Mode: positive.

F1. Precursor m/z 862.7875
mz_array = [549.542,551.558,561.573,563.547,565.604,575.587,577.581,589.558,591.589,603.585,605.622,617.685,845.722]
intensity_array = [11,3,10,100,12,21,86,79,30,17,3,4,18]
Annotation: Ion formula C54H104NO6+; adduct and structure open. A better scan would help confirm this. Observed at 1686 s.

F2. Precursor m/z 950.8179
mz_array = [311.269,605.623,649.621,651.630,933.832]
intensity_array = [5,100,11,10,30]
ann = ["","C41H81O2+","","C42H83O4+",""]
Annotation: Tentative composition C61H108NO6+. Observed at 1677 s.

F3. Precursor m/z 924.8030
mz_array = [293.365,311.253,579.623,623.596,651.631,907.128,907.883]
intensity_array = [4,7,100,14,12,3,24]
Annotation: Tentative composition C59H106NO6+. Observed at 1679 s.

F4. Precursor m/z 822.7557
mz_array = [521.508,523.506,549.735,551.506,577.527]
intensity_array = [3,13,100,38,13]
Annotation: Ion formula C51H100NO6+; adduct and structure open. Observed at 1674 s.

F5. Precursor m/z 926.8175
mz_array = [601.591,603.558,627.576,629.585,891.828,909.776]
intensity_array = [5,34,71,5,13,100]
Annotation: Tentative composition C59H108NO6+. Observed at 1674 s.

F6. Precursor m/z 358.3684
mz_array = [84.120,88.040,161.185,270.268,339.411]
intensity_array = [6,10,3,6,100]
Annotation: Ion formula C22H48NO2+; adduct and structure open. Observed at 1680 s.

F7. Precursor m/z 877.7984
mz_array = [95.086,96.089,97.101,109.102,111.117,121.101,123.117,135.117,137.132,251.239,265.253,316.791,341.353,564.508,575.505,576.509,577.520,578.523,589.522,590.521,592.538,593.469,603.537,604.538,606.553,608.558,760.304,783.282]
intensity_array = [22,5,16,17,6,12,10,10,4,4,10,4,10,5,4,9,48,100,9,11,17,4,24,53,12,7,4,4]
ann = ["C7H11+","","C7H13+","C8H13+","C8H15+","C9H13+","C9H15+","C10H15+","","","C18H33O+","","C21H45N2O+","","","","C37H69O4+","","","","","","C39H71O4+","","","","",""]
Annotation: Tentative composition C54H105N2O6+. Another ion of the same compound would help confirm this. Estimated probability 0.71. Observed at 1686 s.

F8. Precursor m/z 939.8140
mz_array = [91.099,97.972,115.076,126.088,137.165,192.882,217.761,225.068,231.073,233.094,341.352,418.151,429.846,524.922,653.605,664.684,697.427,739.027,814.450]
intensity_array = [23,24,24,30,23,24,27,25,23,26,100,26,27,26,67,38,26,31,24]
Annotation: Tentative composition C59H107N2O6+. Another ion of the same compound would help confirm this. Observed at 1662 s.

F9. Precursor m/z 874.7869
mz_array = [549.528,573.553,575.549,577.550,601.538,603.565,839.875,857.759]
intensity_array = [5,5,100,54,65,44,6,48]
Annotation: Ion formula C55H104NO6+; adduct and structure open. A better scan would help confirm this. Observed at 1672 s.

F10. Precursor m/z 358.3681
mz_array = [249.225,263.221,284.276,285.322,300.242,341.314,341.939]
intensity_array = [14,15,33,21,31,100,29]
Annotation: Tentative composition C22H48NO2+. Some main peaks are unassigned, so the spectrum may be mixed. Observed at 1671 s.

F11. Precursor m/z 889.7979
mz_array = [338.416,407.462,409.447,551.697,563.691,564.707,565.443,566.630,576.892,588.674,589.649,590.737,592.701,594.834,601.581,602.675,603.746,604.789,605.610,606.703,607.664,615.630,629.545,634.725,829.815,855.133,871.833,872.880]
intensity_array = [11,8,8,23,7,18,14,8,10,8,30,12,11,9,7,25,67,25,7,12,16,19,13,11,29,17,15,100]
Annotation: Tentative composition C55H105N2O6+. Another ion of the same compound would help confirm this. Observed at 1665 s.

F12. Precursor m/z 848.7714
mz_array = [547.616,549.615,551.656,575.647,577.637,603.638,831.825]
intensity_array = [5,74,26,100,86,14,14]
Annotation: Tentative composition C53H102NO6+. A better scan would help confirm this. Observed at 1672 s.

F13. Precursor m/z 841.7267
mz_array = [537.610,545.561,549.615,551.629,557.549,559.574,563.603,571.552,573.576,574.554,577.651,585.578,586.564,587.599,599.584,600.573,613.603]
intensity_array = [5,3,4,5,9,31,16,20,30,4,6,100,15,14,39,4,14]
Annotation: Ion formula C52H98NaO6+; adduct and structure open. A better scan would help confirm this. Observed at 1685 s.

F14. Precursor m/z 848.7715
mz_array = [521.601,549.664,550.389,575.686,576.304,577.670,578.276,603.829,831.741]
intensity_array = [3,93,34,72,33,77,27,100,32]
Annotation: Tentative composition C53H102NO6+. Observed at 1663 s.

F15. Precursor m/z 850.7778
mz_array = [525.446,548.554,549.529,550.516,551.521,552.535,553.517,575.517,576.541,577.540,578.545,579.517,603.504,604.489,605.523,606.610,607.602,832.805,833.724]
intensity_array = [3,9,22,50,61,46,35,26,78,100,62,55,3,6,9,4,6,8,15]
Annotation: Tentative composition C53H102NO6+. The selected precursor is its M+2 isotope peak. Observed at 1676 s.

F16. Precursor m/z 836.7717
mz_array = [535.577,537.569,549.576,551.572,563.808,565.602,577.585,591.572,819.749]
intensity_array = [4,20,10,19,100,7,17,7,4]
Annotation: Tentative composition C52H102NO6+. A better scan would help confirm this. Some main peaks are unassigned, so the spectrum may be mixed. Observed at 1684 s.

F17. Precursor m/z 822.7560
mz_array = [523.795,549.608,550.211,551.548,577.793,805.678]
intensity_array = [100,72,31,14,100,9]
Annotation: Ion formula C51H100NO6+; adduct and structure open. A better scan would help confirm this. Some main peaks are unassigned, so the spectrum may be mixed. Observed at 1665 s.

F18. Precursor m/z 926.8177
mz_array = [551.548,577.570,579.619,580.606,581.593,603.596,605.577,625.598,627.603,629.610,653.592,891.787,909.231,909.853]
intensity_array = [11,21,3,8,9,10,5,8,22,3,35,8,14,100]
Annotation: Ion formula C59H108NO6+; adduct and structure open. A better scan would help confirm this. Some main peaks are unassigned, so the spectrum may be mixed. Observed at 1682 s.

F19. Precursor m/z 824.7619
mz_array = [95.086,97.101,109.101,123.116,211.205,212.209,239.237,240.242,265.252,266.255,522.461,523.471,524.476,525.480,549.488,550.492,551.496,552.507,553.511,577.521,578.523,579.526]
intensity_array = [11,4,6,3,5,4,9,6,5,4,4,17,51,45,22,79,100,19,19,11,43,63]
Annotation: Tentative composition C51H100NO6+. The selected precursor is its M+2 isotope peak. Observed at 1668 s.

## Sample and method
Organism or sample type: Homo sapiens
Acquired on: LTQ Orbitrap Velos
Preparation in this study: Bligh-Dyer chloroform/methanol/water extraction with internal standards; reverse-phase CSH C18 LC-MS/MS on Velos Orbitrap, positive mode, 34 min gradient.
Run details: treatment: viral protein NSP1 plasmid; strain: HEK293T; time: 48 h; material: cells
Study: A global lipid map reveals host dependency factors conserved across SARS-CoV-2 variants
